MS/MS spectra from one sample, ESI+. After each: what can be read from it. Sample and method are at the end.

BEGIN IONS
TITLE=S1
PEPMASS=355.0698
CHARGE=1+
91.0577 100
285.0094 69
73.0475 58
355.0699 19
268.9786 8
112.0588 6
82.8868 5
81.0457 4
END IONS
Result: Reads as siloxane background ion. Confidence 0.95. RT = 0.1 min

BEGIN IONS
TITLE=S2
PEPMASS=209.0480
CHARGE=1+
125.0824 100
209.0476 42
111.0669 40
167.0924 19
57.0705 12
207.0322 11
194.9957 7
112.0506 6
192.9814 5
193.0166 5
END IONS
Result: Reads as siloxane background ion. A better scan would help confirm this. Confidence 0.93. RT = 0.1 min

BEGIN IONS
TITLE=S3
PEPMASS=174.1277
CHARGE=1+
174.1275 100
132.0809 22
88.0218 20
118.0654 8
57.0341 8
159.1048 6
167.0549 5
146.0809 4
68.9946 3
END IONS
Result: [M+H]+ of C12H15N; a weak lead is 2,2,4-Trimethyl-1,2-dihydroquinoline, CC1=CC(C)(C)Nc2ccccc21 or something close to it. RT = 0.2 min

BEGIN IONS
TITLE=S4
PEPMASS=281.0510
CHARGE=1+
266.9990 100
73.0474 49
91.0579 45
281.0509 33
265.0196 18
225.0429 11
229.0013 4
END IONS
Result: Reads as siloxane background ion. Confidence 0.95. RT = 0.2 min

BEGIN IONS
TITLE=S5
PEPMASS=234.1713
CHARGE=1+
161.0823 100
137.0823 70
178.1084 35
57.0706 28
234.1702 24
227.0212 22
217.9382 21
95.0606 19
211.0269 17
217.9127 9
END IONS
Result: Ion C12H20N5+, likely [M+H]+ of C12H19N5; structure open. Confidence 0.74. RT = 0.3 min.
Peak formulas, by exact mass: 57.0706 C4H9+; 95.0606 C5H7N2+; 137.0823 C6H9N4+ loss of C6H11N; 161.0823 C8H9N4+ loss of C4H11N; 178.1084 C8H12N5+ loss of C4H8; 234.1702 C12H20N5+ (precursor)

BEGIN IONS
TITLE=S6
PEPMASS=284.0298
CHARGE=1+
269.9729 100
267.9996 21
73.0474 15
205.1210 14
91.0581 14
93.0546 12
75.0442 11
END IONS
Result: Reads as inorganic or metal-containing ion. A better scan would help confirm this. Confidence 0.78. RT = 0.3 min

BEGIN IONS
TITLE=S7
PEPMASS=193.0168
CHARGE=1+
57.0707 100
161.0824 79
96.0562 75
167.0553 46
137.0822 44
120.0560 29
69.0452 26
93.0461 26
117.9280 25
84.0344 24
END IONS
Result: Reads as siloxane background ion. A better scan would help confirm this. Confidence 0.93. RT = 0.3 min

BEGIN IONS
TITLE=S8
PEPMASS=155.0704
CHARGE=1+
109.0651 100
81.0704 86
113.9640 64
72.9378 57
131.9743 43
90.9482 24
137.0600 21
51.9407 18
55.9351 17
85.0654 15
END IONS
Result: Ion formula C8H11O3+; adduct and structure open. A better scan would help confirm this. Some main peaks are unassigned, so the spectrum may be mixed. RT = 0.3 min

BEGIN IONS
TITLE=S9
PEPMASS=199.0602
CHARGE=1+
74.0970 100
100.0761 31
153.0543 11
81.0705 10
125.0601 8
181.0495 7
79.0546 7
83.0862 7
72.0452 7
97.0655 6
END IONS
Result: Ion formula C9H11O5+; adduct and structure open. Some main peaks are unassigned, so the spectrum may be mixed. RT = 0.3 min

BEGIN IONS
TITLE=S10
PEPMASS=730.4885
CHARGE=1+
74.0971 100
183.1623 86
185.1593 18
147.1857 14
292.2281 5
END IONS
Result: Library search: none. Formula candidates: C42H68NO9+, score 0.62. If right, neutral C42H67NO9, [M+H]+. If C42H68NO9+: fragment formulas: 292.2281 C18H30NO2+, 74.0971 C4H12N+. RT = 0.3 min

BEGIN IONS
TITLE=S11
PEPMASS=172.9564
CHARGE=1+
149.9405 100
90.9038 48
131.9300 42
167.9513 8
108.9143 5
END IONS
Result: Reads as inorganic or metal-containing ion. Confidence 0.80. RT = 0.3 min

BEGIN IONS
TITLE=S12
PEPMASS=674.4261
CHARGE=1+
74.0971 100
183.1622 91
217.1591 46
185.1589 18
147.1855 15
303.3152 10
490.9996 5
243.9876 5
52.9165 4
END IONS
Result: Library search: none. Formula candidates: C38H60NO9+, score 0.47. By mass alone: 74.0971 C4H12N+. RT = 0.4 min

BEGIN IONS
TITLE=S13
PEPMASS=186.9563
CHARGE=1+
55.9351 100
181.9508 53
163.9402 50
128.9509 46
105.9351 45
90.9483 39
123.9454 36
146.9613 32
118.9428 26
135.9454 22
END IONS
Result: Reads as inorganic or metal-containing ion. Confidence 0.80. RT = 0.4 min

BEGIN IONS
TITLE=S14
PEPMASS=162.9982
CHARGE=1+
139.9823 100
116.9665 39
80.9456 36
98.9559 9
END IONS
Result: Reads as inorganic or metal-containing ion. Confidence 0.80. RT = 0.4 min

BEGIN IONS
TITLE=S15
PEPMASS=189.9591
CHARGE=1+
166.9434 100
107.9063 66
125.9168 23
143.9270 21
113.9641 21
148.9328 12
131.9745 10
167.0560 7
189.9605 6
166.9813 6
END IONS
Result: Reads as inorganic or metal-containing ion. Confidence 0.80. RT = 0.4 min

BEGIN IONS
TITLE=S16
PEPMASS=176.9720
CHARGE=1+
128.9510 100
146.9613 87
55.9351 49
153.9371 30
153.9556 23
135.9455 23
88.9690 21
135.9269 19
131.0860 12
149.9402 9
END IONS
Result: Reads as inorganic or metal-containing ion. Confidence 0.80. RT = 0.4 min

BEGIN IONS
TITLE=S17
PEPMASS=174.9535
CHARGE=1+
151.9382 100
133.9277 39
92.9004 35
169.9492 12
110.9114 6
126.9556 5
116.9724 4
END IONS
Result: Reads as inorganic or metal-containing ion. Confidence 0.80. RT = 0.5 min

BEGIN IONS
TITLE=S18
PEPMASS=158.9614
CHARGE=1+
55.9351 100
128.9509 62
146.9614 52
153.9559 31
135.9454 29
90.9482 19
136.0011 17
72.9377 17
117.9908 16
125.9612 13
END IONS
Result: Reads as inorganic or metal-containing ion. Confidence 0.80. RT = 0.5 min

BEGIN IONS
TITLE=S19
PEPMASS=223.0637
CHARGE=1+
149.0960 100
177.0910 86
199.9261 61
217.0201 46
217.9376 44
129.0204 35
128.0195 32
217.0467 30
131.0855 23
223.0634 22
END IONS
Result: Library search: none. No formula scored well. By mass alone: 131.0855 C10H11+. RT = 0.5 min

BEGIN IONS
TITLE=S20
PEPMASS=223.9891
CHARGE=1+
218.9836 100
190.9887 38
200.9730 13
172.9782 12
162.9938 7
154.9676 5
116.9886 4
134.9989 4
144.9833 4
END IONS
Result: Reads as metal adduct ion. Confidence 0.58. RT = 0.5 min

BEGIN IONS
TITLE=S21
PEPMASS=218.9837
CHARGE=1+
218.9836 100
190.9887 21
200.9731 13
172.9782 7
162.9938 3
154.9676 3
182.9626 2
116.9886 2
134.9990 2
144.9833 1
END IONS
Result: Best ion formula, uncertain: C7H4N2NaO3S+. This spectrum alone may not be enough to confirm it. Confidence 0.69. RT = 0.5 min.
Peak formulas, by exact mass: 134.9990 C4H4N2NaS+ loss of C3O3; 162.9938 C5H4N2NaOS+ loss of C2O2; 190.9887 C6H4N2NaO2S+ loss of CO; 218.9836 C7H4N2NaO3S+ (precursor)

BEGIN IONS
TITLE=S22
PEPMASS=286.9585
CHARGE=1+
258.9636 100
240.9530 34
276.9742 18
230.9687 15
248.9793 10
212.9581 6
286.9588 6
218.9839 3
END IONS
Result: Reads as inorganic or metal-containing ion. Confidence 0.80. RT = 0.5 min

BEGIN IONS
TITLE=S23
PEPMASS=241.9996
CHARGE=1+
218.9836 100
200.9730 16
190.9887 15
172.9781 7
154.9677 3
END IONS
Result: Reads as inorganic or metal-containing ion. Confidence 0.80. RT = 0.5 min

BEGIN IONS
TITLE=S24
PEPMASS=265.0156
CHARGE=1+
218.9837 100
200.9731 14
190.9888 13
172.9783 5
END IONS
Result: Reads as metal adduct ion. Confidence 0.66. RT = 0.5 min

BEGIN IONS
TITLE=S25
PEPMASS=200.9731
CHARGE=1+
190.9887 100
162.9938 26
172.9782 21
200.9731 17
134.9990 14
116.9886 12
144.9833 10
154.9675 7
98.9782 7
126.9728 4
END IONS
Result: Probably not a sample metabolite as such: calcium adduct ion, CaC8H3NO3+. Confidence 0.93. RT = 0.5 min

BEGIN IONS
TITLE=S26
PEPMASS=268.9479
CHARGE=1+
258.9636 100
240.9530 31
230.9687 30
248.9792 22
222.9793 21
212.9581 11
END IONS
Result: Reads as inorganic or metal-containing ion. Confidence 0.80. RT = 0.5 min

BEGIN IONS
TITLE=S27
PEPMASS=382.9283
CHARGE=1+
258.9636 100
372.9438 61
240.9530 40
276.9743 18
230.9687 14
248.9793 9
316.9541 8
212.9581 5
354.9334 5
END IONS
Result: Reads as inorganic or metal-containing ion. Confidence 0.80. RT = 0.5 min

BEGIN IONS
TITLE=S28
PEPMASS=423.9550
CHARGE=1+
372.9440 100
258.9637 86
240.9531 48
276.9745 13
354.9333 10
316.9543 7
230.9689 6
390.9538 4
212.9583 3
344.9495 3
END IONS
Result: Reads as inorganic or metal-containing ion. Confidence 0.80. RT = 0.6 min

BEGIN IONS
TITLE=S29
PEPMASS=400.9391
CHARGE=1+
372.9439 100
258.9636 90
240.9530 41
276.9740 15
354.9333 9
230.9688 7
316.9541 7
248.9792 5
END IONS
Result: Reads as inorganic or metal-containing ion. Confidence 0.80. RT = 0.6 min

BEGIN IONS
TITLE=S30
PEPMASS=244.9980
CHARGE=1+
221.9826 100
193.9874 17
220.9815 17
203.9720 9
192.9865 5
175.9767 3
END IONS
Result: Reads as inorganic or metal-containing ion. Confidence 0.80. RT = 0.6 min

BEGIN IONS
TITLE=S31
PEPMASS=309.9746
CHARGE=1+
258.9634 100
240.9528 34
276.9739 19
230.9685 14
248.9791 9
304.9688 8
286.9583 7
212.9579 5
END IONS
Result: Reads as inorganic or metal-containing ion. Confidence 0.80. RT = 0.6 min

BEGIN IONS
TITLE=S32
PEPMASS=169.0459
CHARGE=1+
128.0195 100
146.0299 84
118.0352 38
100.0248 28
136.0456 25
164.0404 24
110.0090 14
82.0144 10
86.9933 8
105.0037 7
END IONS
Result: Probably not a sample metabolite as such: magnesium adduct ion, MgC5H9N2O3+. Confidence 0.91. RT = 0.6 min

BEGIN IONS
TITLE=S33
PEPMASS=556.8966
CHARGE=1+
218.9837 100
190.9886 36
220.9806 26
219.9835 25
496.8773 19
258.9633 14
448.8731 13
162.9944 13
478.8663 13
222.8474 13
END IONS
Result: Reads as inorganic or metal-containing ion. Confidence 0.65. RT = 0.6 min

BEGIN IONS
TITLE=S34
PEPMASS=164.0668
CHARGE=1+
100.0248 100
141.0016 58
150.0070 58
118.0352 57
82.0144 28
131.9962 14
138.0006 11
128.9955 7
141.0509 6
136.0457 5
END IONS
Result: Probably not a sample metabolite as such: magnesium adduct ion, MgC6H10N3O+. Confidence 0.82. RT = 0.6 min

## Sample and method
Source given for the study: environmental samples
Mass spectrometer: Q Exactive
Sample: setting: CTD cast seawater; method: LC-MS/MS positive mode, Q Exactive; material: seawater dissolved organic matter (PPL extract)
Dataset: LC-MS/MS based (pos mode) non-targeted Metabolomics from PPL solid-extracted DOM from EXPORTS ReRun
Tags: dom, EXPORTS, Marine Metabolomics
MassIVE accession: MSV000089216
